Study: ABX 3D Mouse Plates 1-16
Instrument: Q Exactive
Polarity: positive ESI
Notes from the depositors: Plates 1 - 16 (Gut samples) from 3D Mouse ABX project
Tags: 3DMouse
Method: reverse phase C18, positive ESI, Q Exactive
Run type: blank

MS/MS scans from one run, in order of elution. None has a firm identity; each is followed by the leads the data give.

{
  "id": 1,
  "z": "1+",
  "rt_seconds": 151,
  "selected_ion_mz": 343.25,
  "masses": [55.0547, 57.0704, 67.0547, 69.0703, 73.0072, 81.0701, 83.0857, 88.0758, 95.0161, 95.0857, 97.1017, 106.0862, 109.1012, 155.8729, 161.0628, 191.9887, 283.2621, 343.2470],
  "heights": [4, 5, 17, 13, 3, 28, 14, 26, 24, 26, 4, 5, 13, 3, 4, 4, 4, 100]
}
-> Small ions: 109.1012 C8H13+, 106.0862 C4H12NO2+, 97.1017 C7H13+, 95.0857 C7H11+, 88.0758 C4H10NO+, 83.0857 C6H11+, 81.0701 C6H9+, 69.0703 C5H9+, 67.0547 C5H7+, 57.0704 C4H9+, 55.0547 C4H7+.

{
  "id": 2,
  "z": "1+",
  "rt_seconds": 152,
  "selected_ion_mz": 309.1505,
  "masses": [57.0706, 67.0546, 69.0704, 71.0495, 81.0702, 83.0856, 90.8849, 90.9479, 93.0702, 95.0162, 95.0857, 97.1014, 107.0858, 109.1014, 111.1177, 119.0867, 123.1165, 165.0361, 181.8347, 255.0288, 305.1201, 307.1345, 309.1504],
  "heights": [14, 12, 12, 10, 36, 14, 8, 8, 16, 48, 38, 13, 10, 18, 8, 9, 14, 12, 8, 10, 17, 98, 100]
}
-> Small ions: 123.1165 C9H15+, 111.1177 C8H15+, 109.1014 C8H13+, 107.0858 C8H11+, 97.1014 C7H13+, 95.0857 C7H11+, 93.0702 C7H9+, 83.0856 C6H11+, 81.0702 C6H9+, 71.0495 C4H7O+, 69.0704 C5H9+, 67.0546 C5H7+, 57.0706 C4H9+.

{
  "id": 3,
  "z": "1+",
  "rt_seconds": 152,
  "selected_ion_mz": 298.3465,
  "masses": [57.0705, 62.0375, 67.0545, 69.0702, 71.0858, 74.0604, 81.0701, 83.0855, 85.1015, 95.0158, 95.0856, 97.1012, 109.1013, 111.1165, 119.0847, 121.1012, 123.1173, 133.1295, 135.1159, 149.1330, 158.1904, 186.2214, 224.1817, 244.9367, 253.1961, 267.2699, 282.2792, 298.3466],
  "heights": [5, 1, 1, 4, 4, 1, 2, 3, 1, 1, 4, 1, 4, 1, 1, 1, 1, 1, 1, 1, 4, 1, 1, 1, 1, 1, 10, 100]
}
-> Small ions: 158.1904 C10H24N+, 97.1012 C7H13+, 95.0856 C7H11+, 85.1015 C6H13+, 83.0855 C6H11+, 81.0701 C6H9+, 74.0604 C3H8NO+, 71.0858 C5H11+, 69.0702 C5H9+, 67.0545 C5H7+, 57.0705 C4H9+.

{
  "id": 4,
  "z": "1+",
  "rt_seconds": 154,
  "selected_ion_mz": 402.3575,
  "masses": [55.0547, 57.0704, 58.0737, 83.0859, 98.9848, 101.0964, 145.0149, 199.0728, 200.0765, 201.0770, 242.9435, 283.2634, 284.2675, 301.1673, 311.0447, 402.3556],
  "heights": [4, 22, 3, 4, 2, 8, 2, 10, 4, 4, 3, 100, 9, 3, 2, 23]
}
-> Small ions: 101.0964 C6H13O+, 57.0704 C4H9+.

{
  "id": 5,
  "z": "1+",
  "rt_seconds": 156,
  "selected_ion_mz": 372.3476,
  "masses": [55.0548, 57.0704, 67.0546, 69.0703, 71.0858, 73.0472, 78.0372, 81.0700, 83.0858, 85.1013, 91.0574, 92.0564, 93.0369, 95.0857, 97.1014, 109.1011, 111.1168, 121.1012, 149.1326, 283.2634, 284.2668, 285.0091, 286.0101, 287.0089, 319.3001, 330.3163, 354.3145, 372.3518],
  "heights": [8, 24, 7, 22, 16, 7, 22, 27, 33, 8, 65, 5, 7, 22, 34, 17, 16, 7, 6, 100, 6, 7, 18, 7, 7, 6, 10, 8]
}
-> Small ions: 149.1326 C11H17+, 121.1012 C9H13+, 111.1168 C8H15+, 109.1011 C8H13+, 97.1014 C7H13+, 95.0857 C7H11+, 85.1013 C6H13+, 83.0858 C6H11+, 81.0700 C6H9+, 71.0858 C5H11+, 69.0703 C5H9+, 67.0546 C5H7+, 57.0704 C4H9+, 55.0548 C4H7+.

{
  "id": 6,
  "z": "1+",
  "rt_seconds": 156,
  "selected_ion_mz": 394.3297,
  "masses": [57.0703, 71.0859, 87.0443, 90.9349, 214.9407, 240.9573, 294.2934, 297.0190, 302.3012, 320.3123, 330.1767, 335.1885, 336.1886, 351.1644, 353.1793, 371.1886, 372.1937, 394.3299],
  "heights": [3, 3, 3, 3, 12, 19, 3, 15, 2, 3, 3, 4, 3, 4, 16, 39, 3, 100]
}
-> Small ions: 87.0443 C4H7O2+, 71.0859 C5H11+, 57.0703 C4H9+.

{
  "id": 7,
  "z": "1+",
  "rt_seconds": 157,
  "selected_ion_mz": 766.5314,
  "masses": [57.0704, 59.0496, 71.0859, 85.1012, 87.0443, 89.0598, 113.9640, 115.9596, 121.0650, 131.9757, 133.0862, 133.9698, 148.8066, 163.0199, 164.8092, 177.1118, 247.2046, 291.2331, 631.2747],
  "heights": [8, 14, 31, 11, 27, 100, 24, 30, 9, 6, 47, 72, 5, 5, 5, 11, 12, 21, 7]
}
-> Small ions: 133.0862 C6H13O3+, 121.0650 C8H9O+, 89.0598 C4H9O2+, 87.0443 C4H7O2+, 85.1012 C6H13+, 71.0859 C5H11+, 59.0496 C3H7O+, 57.0704 C4H9+. Possible markers: 133.0862 (polyethylene glycol unit), 89.0598 (polyethylene glycol unit).

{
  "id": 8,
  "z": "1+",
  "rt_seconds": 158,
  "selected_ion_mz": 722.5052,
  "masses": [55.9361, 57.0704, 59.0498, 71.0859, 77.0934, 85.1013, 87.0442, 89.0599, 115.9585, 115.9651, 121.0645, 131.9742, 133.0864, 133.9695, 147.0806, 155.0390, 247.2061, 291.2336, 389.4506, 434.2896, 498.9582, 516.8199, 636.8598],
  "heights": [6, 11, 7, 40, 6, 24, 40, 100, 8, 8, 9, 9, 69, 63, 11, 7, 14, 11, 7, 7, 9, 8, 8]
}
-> Small ions: 133.0864 C6H13O3+, 89.0599 C4H9O2+, 87.0442 C4H7O2+, 85.1013 C6H13+, 71.0859 C5H11+, 59.0498 C3H7O+, 57.0704 C4H9+. Possible markers: 133.0864 (polyethylene glycol unit), 89.0599 (polyethylene glycol unit).

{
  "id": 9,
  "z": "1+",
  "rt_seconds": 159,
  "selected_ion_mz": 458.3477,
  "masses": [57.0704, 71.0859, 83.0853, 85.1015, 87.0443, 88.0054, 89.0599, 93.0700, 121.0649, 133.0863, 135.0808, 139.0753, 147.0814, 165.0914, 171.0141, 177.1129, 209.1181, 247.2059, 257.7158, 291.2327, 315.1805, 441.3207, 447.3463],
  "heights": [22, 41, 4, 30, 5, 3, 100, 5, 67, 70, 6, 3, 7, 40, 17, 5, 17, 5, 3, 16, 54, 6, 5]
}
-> Small ions: 135.0808 C9H11O+, 133.0863 C6H13O3+, 121.0649 C8H9O+, 89.0599 C4H9O2+, 85.1015 C6H13+, 71.0859 C5H11+, 57.0704 C4H9+. Possible markers: 133.0863 (polyethylene glycol unit), 89.0599 (polyethylene glycol unit).

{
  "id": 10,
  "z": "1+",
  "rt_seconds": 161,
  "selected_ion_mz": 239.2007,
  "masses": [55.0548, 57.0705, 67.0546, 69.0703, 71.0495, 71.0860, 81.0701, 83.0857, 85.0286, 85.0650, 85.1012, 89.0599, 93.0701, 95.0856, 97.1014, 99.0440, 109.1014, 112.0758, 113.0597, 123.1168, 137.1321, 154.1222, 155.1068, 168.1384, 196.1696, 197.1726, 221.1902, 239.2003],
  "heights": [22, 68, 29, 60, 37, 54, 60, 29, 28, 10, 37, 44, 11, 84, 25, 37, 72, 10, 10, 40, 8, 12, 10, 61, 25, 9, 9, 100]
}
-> Small ions: 155.1068 C9H15O2+, 137.1321 C10H17+, 123.1168 C9H15+, 113.0597 C6H9O2+, 109.1014 C8H13+, 97.1014 C7H13+, 95.0856 C7H11+, 93.0701 C7H9+, 89.0599 C4H9O2+, 85.1012 C6H13+, 85.0650 C5H9O+, 85.0286 C4H5O2+, 83.0857 C6H11+, 81.0701 C6H9+, 71.0860 C5H11+, 71.0495 C4H7O+, 69.0703 C5H9+, 67.0546 C5H7+, 57.0705 C4H9+, 55.0548 C4H7+. Possible markers: 89.0599 (polyethylene glycol unit).

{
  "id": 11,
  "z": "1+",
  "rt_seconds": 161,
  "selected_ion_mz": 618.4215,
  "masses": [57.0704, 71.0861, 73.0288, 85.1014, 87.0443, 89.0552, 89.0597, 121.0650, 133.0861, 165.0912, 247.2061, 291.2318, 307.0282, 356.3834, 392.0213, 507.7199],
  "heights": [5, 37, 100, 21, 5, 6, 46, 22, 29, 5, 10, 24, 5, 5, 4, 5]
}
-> Small ions: 133.0861 C6H13O3+, 121.0650 C8H9O+, 89.0597 C4H9O2+, 87.0443 C4H7O2+, 85.1014 C6H13+, 73.0288 C3H5O2+, 71.0861 C5H11+, 57.0704 C4H9+. Possible markers: 133.0861 (polyethylene glycol unit), 89.0597 (polyethylene glycol unit).

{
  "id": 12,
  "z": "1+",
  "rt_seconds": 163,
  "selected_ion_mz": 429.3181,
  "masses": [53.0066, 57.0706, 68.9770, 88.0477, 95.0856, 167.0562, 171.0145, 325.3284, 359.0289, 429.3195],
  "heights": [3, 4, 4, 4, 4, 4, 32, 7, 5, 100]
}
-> Small ions: 95.0856 C7H11+, 57.0706 C4H9+.

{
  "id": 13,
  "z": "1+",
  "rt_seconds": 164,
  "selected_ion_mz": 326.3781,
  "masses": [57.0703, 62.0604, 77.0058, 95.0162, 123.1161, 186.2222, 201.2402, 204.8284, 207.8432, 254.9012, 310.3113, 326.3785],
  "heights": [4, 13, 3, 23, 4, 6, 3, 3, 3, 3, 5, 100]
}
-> Small ions: 62.0604 C2H8NO+, 57.0703 C4H9+.

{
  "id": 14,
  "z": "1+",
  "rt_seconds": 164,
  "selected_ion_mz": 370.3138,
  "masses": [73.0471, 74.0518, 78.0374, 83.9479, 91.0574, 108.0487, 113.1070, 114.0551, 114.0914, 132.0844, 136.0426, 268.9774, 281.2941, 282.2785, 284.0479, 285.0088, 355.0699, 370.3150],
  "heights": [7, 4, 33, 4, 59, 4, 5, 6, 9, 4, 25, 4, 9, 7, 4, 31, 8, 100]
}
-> Small ions: 114.0914 C6H12NO+, 114.0551 C5H8NO2+, 113.1070 C6H13N2+.

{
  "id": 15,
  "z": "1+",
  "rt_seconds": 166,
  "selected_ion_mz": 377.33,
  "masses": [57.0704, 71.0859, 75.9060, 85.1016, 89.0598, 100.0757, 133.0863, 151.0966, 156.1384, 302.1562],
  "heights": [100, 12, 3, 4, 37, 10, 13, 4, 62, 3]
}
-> Small ions: 156.1384 C9H18NO+, 133.0863 C6H13O3+, 100.0757 C5H10NO+, 89.0598 C4H9O2+, 71.0859 C5H11+, 57.0704 C4H9+. Possible markers: 89.0598 (polyethylene glycol unit).

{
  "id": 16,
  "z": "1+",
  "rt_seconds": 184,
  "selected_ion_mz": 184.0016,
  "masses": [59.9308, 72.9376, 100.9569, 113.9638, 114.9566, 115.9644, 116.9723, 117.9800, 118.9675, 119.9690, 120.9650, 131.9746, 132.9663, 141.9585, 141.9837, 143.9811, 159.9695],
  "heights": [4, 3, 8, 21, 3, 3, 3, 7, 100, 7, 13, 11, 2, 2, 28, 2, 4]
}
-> Reads as inorganic or metal-containing ion.

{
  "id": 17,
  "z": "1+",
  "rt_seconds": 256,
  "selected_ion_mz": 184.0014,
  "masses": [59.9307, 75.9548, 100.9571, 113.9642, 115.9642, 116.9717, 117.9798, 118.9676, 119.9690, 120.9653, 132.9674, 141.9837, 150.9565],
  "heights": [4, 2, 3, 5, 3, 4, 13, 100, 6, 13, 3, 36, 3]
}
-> Reads as inorganic or metal-containing ion.

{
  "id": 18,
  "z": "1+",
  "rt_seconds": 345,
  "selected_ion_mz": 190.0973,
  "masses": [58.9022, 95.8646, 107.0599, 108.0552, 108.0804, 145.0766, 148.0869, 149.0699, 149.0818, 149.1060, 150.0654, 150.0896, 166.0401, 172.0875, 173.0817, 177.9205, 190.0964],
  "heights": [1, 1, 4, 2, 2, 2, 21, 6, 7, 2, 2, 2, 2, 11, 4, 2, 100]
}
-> Small ions: 148.0869 C8H10N3+, 145.0766 C9H9N2+, 108.0804 C7H10N+, 108.0552 C5H6N3+, 107.0599 C6H7N2+.

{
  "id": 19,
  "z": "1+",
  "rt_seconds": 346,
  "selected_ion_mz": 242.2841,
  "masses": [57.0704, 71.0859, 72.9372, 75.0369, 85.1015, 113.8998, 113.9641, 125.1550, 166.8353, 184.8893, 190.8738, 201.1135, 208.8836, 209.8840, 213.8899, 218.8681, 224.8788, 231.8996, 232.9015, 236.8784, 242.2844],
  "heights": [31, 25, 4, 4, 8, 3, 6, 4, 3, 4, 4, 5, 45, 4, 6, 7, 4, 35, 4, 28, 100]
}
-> Small ions: 85.1015 C6H13+, 71.0859 C5H11+, 57.0704 C4H9+.
